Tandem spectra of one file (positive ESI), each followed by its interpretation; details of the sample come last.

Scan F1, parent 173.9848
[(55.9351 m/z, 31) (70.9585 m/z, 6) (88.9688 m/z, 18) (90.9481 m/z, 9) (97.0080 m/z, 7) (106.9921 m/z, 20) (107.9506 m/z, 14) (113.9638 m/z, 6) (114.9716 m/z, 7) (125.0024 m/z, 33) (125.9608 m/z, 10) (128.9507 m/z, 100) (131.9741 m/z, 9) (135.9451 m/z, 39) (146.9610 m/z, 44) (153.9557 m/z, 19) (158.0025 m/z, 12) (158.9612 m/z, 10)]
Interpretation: Likely inorganic or metal-containing ion. Retention 11 s.

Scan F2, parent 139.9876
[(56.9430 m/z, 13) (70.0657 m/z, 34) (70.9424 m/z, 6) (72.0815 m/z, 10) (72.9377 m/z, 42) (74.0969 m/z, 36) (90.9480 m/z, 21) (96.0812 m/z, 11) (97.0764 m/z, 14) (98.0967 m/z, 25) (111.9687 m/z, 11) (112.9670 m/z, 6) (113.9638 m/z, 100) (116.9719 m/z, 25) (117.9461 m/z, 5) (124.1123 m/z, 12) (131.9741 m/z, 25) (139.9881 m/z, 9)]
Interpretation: No confident formula. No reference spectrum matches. Retention 249 s.

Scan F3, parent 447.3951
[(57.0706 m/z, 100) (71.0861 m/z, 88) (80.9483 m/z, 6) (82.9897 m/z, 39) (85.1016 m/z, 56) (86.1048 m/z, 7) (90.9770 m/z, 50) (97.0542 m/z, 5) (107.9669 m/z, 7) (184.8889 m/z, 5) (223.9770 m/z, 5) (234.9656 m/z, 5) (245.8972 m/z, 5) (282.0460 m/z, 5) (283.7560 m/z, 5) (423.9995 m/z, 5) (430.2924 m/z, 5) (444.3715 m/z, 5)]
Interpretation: By mass alone: 85.1016 C6H13+, 71.0861 C5H11+. No confident formula. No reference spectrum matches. Retention 418 s.

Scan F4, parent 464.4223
[(57.0706 m/z, 100) [C4H9+] (65.9562 m/z, 6) (71.0861 m/z, 91) [C5H11+] (72.0895 m/z, 6) (80.9483 m/z, 8) (82.9897 m/z, 80) [H4O3P+] (85.1016 m/z, 79) [C6H13+] (90.9770 m/z, 20) (99.1171 m/z, 15) [C7H15+] (113.1327 m/z, 8) [C8H17+] (134.9562 m/z, 7) (149.0227 m/z, 8) (154.0819 m/z, 8) (185.1738 m/z, 6) (211.7911 m/z, 7) (224.8089 m/z, 7) (270.9117 m/z, 6) (366.7269 m/z, 8)]
Interpretation: Best ion formula, uncertain: C26H59NO3P+. Another ion of the same compound would help confirm this. Retention 427 s.

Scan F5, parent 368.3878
[(57.0706 m/z, 5) [C4H9+] (69.0705 m/z, 4) [C5H9+] (88.0761 m/z, 12) [C4H10NO+] (98.0231 m/z, 5) (102.0916 m/z, 5) [C5H12NO+] (113.9863 m/z, 4) (207.7799 m/z, 4) (324.3385 m/z, 5) (368.3881 m/z, 100) [C24H50NO+ precursor]]
Interpretation: C24H50NO+; most likely C24H49NO as [M+H]+. No structure assigned. Retention 456 s.
Ranked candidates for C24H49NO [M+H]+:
- tetracosanamide, CCCCCCCCCCCCCCCCCCCCCCCC(N)=O 32%
- 4-icosylmorpholine, CCCCCCCCCCCCCCCCCCCCN1CCOCC1 10%
- none of these 58%

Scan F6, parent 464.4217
[(51.0243 m/z, 3) (52.9111 m/z, 3) (56.0126 m/z, 3) (57.0706 m/z, 45) [C4H9+] (71.0861 m/z, 48) [C5H11+] (82.9897 m/z, 100) [H4O3P+] (85.1016 m/z, 32) [C6H13+] (95.1169 m/z, 4) (123.8971 m/z, 4) (149.0231 m/z, 8) (202.0545 m/z, 4) (255.7111 m/z, 4) (346.0695 m/z, 4) (409.2806 m/z, 5)]
Interpretation: Best ion formula, uncertain: C26H59NO3P+. Another ion of the same compound would help confirm this. Retention 459 s.

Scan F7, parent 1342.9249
[(57.0705 m/z, 37) [C4H9+] (153.1189 m/z, 5) (383.1391 m/z, 49) [C15H29O7P2+] (439.2022 m/z, 74) (440.2054 m/z, 11) (456.3441 m/z, 5) (495.2652 m/z, 100) (496.2676 m/z, 25) (551.3283 m/z, 37) (552.3297 m/z, 9) (557.9344 m/z, 5) (607.3900 m/z, 17) (608.3949 m/z, 7) (643.7631 m/z, 5) (663.4517 m/z, 12) (760.8582 m/z, 5) (956.7156 m/z, 5) (1203.6730 m/z, 6)]
Interpretation: Likely Tris(2,4-di-tert-butylphenyl)phosphate, CC(C)(C)c1ccc(OP(=O)(Oc2ccc(C(C)(C)C)cc2C(C)(C)C)Oc2ccc(C(C)(C)C)cc2C(C)(C)C)c(C(C)(C)C)c1 (C42H63O4P, [2M+NH4]+). Class: Organic phosphoric acids and derivatives. Another ion of the same compound would help confirm this. Retention 490 s.

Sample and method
Instrument: Q Exactive
Run type: blank
Project: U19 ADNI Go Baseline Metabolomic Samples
